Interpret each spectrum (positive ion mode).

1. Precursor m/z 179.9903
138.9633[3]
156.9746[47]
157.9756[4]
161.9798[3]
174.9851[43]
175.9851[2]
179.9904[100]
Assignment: Likely inorganic or metal-containing ion. Confidence 0.80. tR 15 s.

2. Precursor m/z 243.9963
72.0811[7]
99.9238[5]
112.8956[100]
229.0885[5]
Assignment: Likely inorganic or metal-containing ion. Confidence 0.65. tR 16 s.

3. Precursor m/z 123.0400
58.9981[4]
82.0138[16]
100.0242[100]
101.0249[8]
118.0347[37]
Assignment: Probably not a sample metabolite as such: magnesium adduct ion, MgC4H7N2O+. Confidence 0.89. tR 14 s.

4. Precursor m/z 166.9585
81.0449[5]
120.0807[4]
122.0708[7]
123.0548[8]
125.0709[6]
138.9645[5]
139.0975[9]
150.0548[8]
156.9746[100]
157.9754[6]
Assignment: Formula: undetermined. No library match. tR 17 s.

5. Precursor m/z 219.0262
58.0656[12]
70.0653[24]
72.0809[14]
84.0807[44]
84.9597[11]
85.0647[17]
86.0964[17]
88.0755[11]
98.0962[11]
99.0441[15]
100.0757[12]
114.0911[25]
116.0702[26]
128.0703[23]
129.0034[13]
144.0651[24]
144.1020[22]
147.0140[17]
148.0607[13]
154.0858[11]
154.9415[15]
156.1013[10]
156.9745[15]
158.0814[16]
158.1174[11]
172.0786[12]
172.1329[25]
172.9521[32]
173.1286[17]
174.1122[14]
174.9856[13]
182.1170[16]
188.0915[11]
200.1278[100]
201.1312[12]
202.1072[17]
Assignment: Low-mass fragments fit 99.0441 C5H7O2+, 70.0653 C4H8N+, 58.0656 C3H8N+. Commonly read as 70.0653 (proline immonium), though other structures fit. Formula: undetermined. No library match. tR 18 s.

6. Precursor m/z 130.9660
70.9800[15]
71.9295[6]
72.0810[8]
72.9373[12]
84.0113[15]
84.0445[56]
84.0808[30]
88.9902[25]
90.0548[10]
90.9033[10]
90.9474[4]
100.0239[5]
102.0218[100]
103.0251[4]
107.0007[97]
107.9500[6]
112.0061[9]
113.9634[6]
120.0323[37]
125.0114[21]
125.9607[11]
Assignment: Probably not a sample metabolite as such: iron adduct ion, FeC2H5NO2+. A better scan would help confirm this. Confidence 0.95. tR 15 s.

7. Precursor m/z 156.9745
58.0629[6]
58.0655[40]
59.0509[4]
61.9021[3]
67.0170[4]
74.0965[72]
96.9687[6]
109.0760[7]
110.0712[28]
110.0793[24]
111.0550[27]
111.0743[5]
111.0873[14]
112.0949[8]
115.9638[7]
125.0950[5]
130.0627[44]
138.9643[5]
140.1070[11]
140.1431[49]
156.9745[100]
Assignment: Formula: undetermined. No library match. tR 15 s.

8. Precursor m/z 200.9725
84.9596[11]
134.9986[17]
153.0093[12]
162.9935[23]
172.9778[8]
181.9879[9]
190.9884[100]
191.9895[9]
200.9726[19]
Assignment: Probably not a sample metabolite as such: magnesium adduct ion, MgC8H3NO2S+. Confidence 0.62. tR 15 s.

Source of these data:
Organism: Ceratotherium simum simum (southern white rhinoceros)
Mass spectrometer: Q Exactive
This injection: material: feces; method: C18 reverse phase, positive ESI, Q Exactive; health: healthy; extract: methanol-water (1:1); sex: male
Title: SD Zoo - Rhino fecal samples 2019
Keywords: Rhino, fecal
MassIVE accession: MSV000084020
